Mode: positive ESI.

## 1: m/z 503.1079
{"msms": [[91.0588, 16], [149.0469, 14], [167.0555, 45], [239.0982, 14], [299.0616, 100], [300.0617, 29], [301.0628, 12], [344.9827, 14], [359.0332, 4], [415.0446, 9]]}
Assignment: Likely siloxane background ion. Estimated probability 0.95. Retention time: 14 s.

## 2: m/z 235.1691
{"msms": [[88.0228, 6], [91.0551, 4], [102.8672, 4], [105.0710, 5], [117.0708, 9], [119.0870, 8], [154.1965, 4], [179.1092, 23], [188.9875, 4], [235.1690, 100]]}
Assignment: Composition C15H23O2+; not identified further. Retention time: 15 s.

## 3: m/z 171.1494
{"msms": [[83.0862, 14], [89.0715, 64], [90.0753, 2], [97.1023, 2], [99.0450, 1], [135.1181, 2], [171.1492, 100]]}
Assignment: C9H19N2O+; most likely C9H18N2O as [M+H]+. No structure assigned. Estimated probability 0.90. Retention time: 14 s.
Peaks: m/z 83.0862 C6H11+ (C3H8N2O lost); m/z 89.0715 C3H9N2O+ (C6H10 lost); m/z 171.1492 C9H19N2O+ precursor
Structure candidates for C9H18N2O [M+H]+, most likely first: 3-Cyclohexyl-1,1-dimethylurea, CN(C)C(=O)NC1CCCCC1 (0.25); 1-Cyclohexyl-3-ethylurea, CCNC(=O)NC1CCCCC1 (0.05); not listed (0.70)

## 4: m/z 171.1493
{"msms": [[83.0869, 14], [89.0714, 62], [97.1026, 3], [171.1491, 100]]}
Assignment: C9H19N2O+; most likely C9H18N2O as [M+H]+. No structure assigned. This scan alone may not settle the call. Estimated probability 0.85. Retention time: 3 s.
Peaks: m/z 89.0714 C3H9N2O+ (C6H10 lost); m/z 171.1491 C9H19N2O+ precursor
Structure candidates for C9H18N2O [M+H]+, most likely first: 3-Cyclohexyl-1,1-dimethylurea, CN(C)C(=O)NC1CCCCC1 (0.20); 1-Cyclohexyl-3-ethylurea, CCNC(=O)NC1CCCCC1 (0.04); not listed (0.76)

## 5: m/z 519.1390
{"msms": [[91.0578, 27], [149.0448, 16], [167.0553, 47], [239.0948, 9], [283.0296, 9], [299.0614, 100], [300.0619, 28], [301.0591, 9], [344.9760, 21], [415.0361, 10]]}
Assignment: Likely siloxane background ion. Estimated probability 0.95. Retention time: 2 s.

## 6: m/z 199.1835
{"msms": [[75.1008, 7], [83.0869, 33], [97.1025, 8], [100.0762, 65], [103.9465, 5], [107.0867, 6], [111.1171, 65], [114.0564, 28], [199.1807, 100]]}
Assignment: No confident match or formula. Retention time: 10 s.

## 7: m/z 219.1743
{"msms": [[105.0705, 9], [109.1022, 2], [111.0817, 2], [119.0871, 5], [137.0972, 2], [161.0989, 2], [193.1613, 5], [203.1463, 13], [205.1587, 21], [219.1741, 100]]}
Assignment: Tentative composition C15H23O+. Estimated probability 0.88. Retention time: 25 s.
Peaks: m/z 105.0705 C8H9+; m/z 109.1022 C8H13+; m/z 137.0972 C9H13O+ (C6H10 lost); m/z 205.1587 C14H21O+ (CH2 lost); m/z 219.1741 C15H23O+ precursor
Structure candidates for C15H24O2 [M+H-H2O]+, most likely first: 3,5-Di-tert-butyl-4-hydroxybenzyl alcohol, CC(C)(C)c1cc(CO)cc(C(C)(C)C)c1O (0.49); 2,6-di-tert-butyl-4-methoxyphenol, COc1cc(C(C)(C)C)c(O)c(C(C)(C)C)c1 (0.07); 2,5-Di-tert-butyl-4-methoxyphenol, COc1cc(C(C)(C)C)c(O)cc1C(C)(C)C (0.03); not listed (0.41)

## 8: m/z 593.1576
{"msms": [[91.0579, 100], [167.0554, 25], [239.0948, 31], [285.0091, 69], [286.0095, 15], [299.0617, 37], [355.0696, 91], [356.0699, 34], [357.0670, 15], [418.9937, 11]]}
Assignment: Likely siloxane background ion. Estimated probability 0.95. Retention time: 19 s.

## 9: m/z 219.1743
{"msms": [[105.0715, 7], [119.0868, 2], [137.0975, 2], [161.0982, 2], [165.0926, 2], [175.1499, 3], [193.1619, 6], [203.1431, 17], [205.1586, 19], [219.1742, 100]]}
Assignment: Tentative composition C15H23O+. Estimated probability 0.88. Retention time: 3 s.
Peaks: m/z 203.1431 C14H19O+ (CH4 lost); m/z 205.1586 C14H21O+ (CH2 lost); m/z 219.1742 C15H23O+ precursor
Structure candidates for C15H24O2 [M+H-H2O]+, most likely first: 3,5-Di-tert-butyl-4-hydroxybenzyl alcohol, CC(C)(C)c1cc(CO)cc(C(C)(C)C)c1O (0.48); 2,6-di-tert-butyl-4-methoxyphenol, COc1cc(C(C)(C)C)c(O)c(C(C)(C)C)c1 (0.07); 2,5-Di-tert-butyl-4-methoxyphenol, COc1cc(C(C)(C)C)c(O)cc1C(C)(C)C (0.03); not listed (0.42)

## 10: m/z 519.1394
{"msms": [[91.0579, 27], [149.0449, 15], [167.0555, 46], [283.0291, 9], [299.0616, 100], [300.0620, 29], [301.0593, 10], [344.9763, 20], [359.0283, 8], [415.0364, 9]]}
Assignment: Likely siloxane background ion. Estimated probability 0.95. Retention time: 13 s.

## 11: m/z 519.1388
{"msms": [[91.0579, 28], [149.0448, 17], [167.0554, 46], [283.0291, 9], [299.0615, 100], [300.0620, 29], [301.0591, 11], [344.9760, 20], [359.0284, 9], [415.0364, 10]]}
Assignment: Likely siloxane background ion. Estimated probability 0.95. Retention time: 23 s.

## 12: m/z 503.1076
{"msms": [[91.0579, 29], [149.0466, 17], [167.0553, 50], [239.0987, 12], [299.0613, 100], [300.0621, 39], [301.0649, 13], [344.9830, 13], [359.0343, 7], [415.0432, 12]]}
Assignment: Likely siloxane background ion. Estimated probability 0.95. Retention time: 9 s.

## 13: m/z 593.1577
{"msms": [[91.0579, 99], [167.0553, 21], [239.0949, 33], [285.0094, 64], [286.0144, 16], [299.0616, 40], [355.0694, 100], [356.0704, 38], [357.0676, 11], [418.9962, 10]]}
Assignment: Likely siloxane background ion. Estimated probability 0.95. Retention time: 3 s.

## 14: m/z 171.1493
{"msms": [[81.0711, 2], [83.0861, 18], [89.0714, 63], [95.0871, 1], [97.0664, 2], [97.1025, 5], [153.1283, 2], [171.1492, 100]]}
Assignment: C9H19N2O+; most likely C9H18N2O as [M+H]+. No structure assigned. Estimated probability 0.88. Retention time: 30 s.
Peaks: m/z 83.0861 C6H11+ (C3H8N2O lost); m/z 89.0714 C3H9N2O+ (C6H10 lost); m/z 171.1492 C9H19N2O+ precursor
Structure candidates for C9H18N2O [M+H]+, most likely first: 3-Cyclohexyl-1,1-dimethylurea, CN(C)C(=O)NC1CCCCC1 (0.24); 1-Cyclohexyl-3-ethylurea, CCNC(=O)NC1CCCCC1 (0.05); not listed (0.71)

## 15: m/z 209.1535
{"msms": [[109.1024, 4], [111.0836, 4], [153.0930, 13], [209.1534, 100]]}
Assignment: Tentative composition C13H21O2+. This spectrum alone may not be enough to confirm it. Retention time: 7 s.

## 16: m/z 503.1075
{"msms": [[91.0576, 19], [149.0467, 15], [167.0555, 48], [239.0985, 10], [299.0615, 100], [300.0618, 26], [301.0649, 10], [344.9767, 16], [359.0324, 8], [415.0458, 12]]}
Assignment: Likely siloxane background ion. Estimated probability 0.95. Retention time: 3 s.

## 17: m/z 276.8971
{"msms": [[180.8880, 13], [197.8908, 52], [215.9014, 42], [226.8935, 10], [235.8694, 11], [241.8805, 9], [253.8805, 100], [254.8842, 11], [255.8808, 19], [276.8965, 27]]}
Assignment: Likely inorganic or metal-containing ion. Estimated probability 0.80. Retention time: 33 s.

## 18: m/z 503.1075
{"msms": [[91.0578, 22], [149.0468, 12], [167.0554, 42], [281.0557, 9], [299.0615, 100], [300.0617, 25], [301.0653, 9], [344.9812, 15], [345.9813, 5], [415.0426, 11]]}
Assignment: Likely siloxane background ion. Estimated probability 0.95. Retention time: 30 s.

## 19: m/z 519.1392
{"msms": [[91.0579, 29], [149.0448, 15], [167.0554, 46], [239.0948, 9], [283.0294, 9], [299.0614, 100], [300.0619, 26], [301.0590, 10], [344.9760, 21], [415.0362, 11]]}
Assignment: Likely siloxane background ion. Estimated probability 0.95. Retention time: 18 s.

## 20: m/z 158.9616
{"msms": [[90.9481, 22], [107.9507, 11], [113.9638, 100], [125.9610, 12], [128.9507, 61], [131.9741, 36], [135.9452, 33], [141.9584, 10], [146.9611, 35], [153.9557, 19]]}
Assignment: Likely inorganic or metal-containing ion. Estimated probability 0.80. Retention time: 33 s.

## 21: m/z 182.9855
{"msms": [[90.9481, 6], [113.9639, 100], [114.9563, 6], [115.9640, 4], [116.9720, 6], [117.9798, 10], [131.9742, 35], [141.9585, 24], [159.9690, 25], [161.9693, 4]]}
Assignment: Likely inorganic or metal-containing ion. Estimated probability 0.80. Retention time: 33 s.

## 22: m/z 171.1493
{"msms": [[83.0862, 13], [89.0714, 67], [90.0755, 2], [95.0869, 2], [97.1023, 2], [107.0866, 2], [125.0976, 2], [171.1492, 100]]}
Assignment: C9H19N2O+; most likely C9H18N2O as [M+H]+. No structure assigned. Estimated probability 0.90. Retention time: 19 s.
Peaks: m/z 83.0862 C6H11+ (C3H8N2O lost); m/z 89.0714 C3H9N2O+ (C6H10 lost); m/z 171.1492 C9H19N2O+ precursor
Structure candidates for C9H18N2O [M+H]+, most likely first: 3-Cyclohexyl-1,1-dimethylurea, CN(C)C(=O)NC1CCCCC1 (0.25); 1-Cyclohexyl-3-ethylurea, CCNC(=O)NC1CCCCC1 (0.05); not listed (0.70)

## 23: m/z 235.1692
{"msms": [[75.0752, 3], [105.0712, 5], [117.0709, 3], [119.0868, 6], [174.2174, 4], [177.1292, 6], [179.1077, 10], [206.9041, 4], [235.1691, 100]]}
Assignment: Tentative composition C15H23O2+. Retention time: 4 s.

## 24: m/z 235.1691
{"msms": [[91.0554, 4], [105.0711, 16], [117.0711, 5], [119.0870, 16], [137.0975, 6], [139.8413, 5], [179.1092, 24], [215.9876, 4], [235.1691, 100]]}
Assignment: Composition C15H23O2+; not identified further. This scan alone may not settle the call. Retention time: 9 s.

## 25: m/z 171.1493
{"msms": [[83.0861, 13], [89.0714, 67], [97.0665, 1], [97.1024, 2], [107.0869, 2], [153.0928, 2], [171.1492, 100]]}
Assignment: C9H19N2O+; most likely C9H18N2O as [M+H]+. No structure assigned. Estimated probability 0.89. Retention time: 8 s.
Peaks: m/z 83.0861 C6H11+ (C3H8N2O lost); m/z 89.0714 C3H9N2O+ (C6H10 lost); m/z 171.1492 C9H19N2O+ precursor
Structure candidates for C9H18N2O [M+H]+, most likely first: 3-Cyclohexyl-1,1-dimethylurea, CN(C)C(=O)NC1CCCCC1 (0.25); 1-Cyclohexyl-3-ethylurea, CCNC(=O)NC1CCCCC1 (0.05); not listed (0.70)

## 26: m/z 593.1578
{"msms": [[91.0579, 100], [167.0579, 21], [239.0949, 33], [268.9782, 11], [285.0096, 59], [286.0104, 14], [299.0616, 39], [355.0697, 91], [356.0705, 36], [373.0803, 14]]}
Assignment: Likely siloxane background ion. Estimated probability 0.95. Retention time: 13 s.

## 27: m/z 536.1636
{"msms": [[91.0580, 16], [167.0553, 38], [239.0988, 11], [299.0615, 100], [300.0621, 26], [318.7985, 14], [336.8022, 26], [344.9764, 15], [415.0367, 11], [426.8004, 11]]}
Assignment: Likely siloxane background ion. Estimated probability 0.95. Retention time: 31 s.

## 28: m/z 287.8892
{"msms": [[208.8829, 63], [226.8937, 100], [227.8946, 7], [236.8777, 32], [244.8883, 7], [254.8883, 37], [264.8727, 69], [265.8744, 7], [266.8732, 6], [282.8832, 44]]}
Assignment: Likely inorganic or metal-containing ion. Estimated probability 0.80. Retention time: 33 s.

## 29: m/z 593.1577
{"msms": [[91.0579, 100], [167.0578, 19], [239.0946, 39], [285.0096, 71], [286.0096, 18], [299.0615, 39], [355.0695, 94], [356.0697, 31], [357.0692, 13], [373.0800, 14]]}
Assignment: Likely siloxane background ion. Estimated probability 0.95. Retention time: 24 s.

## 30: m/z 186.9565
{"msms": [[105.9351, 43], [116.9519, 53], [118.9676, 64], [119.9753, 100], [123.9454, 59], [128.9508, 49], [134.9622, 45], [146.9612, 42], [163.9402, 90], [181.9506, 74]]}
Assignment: Likely inorganic or metal-containing ion. Estimated probability 0.80. Retention time: 34 s.

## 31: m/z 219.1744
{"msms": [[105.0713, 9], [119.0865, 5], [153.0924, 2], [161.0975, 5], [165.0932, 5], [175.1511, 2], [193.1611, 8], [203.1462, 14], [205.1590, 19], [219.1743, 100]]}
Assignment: Tentative composition C15H23O+. Retention time: 14 s.

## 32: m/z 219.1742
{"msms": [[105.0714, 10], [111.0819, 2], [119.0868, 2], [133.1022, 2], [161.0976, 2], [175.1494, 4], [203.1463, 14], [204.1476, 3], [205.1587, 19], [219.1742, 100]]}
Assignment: Composition C15H23O+; not identified further. Retention time: 30 s.

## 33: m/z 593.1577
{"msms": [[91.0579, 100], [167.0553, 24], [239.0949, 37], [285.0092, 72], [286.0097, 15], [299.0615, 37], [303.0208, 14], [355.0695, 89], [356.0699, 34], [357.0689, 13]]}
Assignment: Likely siloxane background ion. Estimated probability 0.95. Retention time: 8 s.

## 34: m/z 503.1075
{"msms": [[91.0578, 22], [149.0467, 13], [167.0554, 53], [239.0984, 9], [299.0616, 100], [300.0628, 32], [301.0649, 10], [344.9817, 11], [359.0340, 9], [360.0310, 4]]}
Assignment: Likely siloxane background ion. Estimated probability 0.95. Retention time: 25 s.

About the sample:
MS platform: Q Exactive
Sample metadata: run type: blank
Title: MS Human Habitat Group 4
Tags: Room, floor, furniture, environment
